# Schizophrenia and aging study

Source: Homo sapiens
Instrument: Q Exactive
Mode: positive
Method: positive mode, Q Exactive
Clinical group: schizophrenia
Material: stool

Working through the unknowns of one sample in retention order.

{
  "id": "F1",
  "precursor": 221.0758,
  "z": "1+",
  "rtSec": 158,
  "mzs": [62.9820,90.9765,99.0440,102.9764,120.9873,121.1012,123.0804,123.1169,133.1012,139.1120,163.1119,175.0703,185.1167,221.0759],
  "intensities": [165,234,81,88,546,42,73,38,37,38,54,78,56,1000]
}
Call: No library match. No formula scored well. Precursor loses CH2O2 to 175.0703. Small ions: 133.1012 C10H13+, 121.1012 C9H13+.

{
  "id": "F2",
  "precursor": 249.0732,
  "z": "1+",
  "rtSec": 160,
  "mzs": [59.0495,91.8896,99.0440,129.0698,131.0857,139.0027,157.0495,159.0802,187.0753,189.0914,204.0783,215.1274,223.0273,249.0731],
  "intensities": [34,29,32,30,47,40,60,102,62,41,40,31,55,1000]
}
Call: Best ion formula, uncertain: C11H14NaO5+.

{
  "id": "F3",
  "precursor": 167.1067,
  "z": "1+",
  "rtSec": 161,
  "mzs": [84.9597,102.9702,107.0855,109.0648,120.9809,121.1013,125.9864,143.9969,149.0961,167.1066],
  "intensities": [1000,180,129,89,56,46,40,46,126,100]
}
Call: Ion C10H15O2+, likely [M+H]+ of C10H14O2; structure open. Much of the strong signal is not assigned to this ion.

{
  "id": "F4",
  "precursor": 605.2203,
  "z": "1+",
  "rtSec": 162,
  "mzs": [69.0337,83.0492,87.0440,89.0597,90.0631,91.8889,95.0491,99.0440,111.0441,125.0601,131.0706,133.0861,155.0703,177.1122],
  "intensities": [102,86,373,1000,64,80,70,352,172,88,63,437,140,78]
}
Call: Best ion formula, uncertain: C28H38NaO13+. This scan alone may not settle the call. Estimated probability 0.78.
Annotated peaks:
69.0337 C4H5O+
83.0492 C5H7O+
87.0440 C4H7O2+
89.0597 C4H9O2+
95.0491 C6H7O+
99.0440 C5H7O2+
111.0441 C6H7O2+
125.0601 C7H9O2+
131.0706 C6H11O3+
133.0861 C6H13O3+
155.0703 C8H11O3+
177.1122 C8H17O4+

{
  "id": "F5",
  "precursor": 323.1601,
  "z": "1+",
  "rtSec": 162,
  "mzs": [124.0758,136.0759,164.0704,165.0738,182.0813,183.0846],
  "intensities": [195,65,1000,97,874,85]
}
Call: Best ion formula, uncertain: C16H23N2O5+. Estimated probability 0.51.
Annotated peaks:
124.0758 C7H10NO+ (loss of C9H13NO4)
136.0759 C8H10NO+ (loss of C8H13NO4)
164.0704 C9H10NO2+ (loss of C7H13NO3)
182.0813 C9H12NO3+ (loss of C7H11NO2)

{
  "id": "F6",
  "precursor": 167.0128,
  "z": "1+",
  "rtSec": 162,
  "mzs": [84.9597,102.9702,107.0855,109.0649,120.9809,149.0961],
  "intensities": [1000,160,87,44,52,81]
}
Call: Reads as calcium adduct ion (CaC5H7N2O2+). Estimated probability 0.54.

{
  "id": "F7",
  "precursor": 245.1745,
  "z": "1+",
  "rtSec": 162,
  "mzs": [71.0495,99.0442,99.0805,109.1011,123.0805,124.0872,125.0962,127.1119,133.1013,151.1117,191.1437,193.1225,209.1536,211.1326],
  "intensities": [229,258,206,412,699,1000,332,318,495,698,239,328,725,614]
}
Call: Ion C13H25O4+, likely [M+H]+ of C13H24O4; structure open. Estimated probability 0.90.
Annotated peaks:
71.0495 C4H7O+ (loss of C9H18O3)
99.0442 C5H7O2+ (loss of C8H18O2)
99.0805 C6H11O+ (loss of C7H14O3)
109.1011 C8H13+ (loss of C5H12O4)
123.0805 C8H11O+ (loss of C5H14O3)
125.0962 C8H13O+ (loss of C5H12O3)
127.1119 C8H15O+ (loss of C5H10O3)
133.1013 C10H13+ (loss of C3H12O4)
151.1117 C10H15O+ (loss of C3H10O3)
191.1437 C13H19O+ (loss of 3 H2O)
193.1225 C12H17O2+ (loss of CH8O2)
209.1536 C13H21O2+ (loss of 2 H2O)
211.1326 C12H19O3+ (loss of CH6O)

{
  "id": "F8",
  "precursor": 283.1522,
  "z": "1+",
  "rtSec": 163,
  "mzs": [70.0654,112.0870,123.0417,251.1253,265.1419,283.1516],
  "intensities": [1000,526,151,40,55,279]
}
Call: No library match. No formula scored well. Small ions: 112.0870 C5H10N3+, 70.0654 C4H8N+.

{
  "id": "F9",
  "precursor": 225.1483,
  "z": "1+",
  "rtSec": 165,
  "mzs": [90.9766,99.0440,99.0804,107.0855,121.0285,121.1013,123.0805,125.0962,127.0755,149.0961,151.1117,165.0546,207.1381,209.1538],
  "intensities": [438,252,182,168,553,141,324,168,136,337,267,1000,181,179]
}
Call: Ion C13H21O3+, likely [M+H]+ of C13H20O3; structure open. Estimated probability 0.84.
Annotated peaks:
99.0440 C5H7O2+ (loss of C8H14O)
99.0804 C6H11O+ (loss of C7H10O2)
107.0855 C8H11+ (loss of C5H10O3)
121.0285 C7H5O2+ (loss of C6H16O)
121.1013 C9H13+ (loss of C4H8O3)
123.0805 C8H11O+ (loss of C5H10O2)
125.0962 C8H13O+ (loss of C5H8O2)
127.0755 C7H11O2+ (loss of C6H10O)
149.0961 C10H13O+ (loss of C3H8O2)
151.1117 C10H15O+ (loss of C3H6O2)
207.1381 C13H19O2+ (loss of H2O)

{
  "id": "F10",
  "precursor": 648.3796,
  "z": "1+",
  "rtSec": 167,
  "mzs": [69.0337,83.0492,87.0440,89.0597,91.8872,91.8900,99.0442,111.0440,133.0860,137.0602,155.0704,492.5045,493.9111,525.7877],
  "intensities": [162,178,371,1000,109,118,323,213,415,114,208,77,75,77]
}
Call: Ion C28H58NO15+, likely [M+NH4]+ of C28H54O15; structure open. Estimated probability 0.81.
Annotated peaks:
69.0337 C4H5O+
83.0492 C5H7O+
87.0440 C4H7O2+
89.0597 C4H9O2+
99.0442 C5H7O2+
111.0440 C6H7O2+
133.0860 C6H13O3+
137.0602 C8H9O2+
155.0704 C8H11O3+
Possible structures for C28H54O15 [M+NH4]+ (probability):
O=C(O)CCCCC(=O)OCCOCCOCCOCCOCCOCCOCCOCCOCCOCCOCCO, p=0.20
OCCOCCOCCOCCOCCOCCOC1COC2C(OCCOCCOCCOCCOCCO)COC12 (in silico), p=0.05
other, p=0.75

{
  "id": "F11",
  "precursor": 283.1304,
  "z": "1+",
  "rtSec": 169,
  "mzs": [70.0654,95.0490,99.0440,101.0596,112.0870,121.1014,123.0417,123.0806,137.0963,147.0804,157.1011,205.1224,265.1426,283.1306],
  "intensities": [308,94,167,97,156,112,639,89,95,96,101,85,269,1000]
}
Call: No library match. No formula scored well. Small ions: 157.1011 C12H13+, 137.0963 C9H13O+, 123.0806 C8H11O+, 121.1014 C9H13+, 112.0870 C5H10N3+, 101.0596 C5H9O2+, 99.0440 C5H7O2+, 95.0490 C6H7O+, 70.0654 C4H8N+.

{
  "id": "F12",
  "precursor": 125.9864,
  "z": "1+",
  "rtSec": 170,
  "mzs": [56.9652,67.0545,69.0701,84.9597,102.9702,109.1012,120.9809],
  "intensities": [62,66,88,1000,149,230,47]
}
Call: Reads as calcium adduct ion (CaC3H4NO2+). Estimated probability 0.79.

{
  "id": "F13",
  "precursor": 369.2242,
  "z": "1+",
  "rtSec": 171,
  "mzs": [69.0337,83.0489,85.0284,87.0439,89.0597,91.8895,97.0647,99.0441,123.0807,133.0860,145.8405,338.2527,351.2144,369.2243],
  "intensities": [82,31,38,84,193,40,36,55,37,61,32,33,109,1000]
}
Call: Ion C18H34NaO6+, likely [M+Na]+ of C18H34O6; structure open. Class: Fatty Acyls. This scan alone may not settle the call. Estimated probability 0.72.
Annotated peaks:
69.0337 C4H5O+
83.0489 C5H7O+
85.0284 C4H5O2+
87.0439 C4H7O2+
89.0597 C4H9O2+
97.0647 C6H9O+
99.0441 C5H7O2+
123.0807 C8H11O+
133.0860 C6H13O3+
351.2144 C18H32NaO5+ (loss of H2O)
369.2243 C18H34NaO6+ (precursor)
Possible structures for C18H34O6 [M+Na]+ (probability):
Sorbitan monolaurate, CCCCCCCCCCCC(=O)OCC(O)C1OCC(O)C1O, p=0.33
4-dodec-11-enoxy-6-(hydroxymethyl)oxane-2,3,5-triol, C=CCCCCCCCCCCOC1C(O)C(O)OC(CO)C1O, p=0.03
other, p=0.64

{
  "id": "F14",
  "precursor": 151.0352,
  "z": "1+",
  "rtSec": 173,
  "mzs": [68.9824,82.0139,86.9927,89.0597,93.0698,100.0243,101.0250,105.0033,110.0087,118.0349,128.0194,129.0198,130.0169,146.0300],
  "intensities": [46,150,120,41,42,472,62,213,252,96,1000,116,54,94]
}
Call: Reads as magnesium adduct ion (MgC5H7N2O2+). Estimated probability 0.79.

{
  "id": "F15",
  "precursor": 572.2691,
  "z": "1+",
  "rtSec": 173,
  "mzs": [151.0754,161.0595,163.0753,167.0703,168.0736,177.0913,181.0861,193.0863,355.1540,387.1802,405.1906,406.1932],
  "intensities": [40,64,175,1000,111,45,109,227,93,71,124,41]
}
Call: [M+NH4]+ of C27H38O12; a weak lead is Ssioriside, COc1cc(CC(CO)C(COC2OCC(O)C(O)C2O)Cc2cc(OC)c(O)c(OC)c2)cc(OC)c1O or something close to it. Class: Lignan glycosides. Estimated probability 0.69.
Annotated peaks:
151.0754 C9H11O2+
161.0595 C10H9O2+
163.0753 C10H11O2+
167.0703 C9H11O3+
177.0913 C11H13O2+
181.0861 C10H13O3+
193.0863 C11H13O3+
405.1906 C22H29O7+ (loss of C5H13NO5)
Possible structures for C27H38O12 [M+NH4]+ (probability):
Ssioriside, COc1cc(CC(CO)C(COC2OCC(O)C(O)C2O)Cc2cc(OC)c(O)c(OC)c2)cc(OC)c1O, p=0.69
other, p=0.31
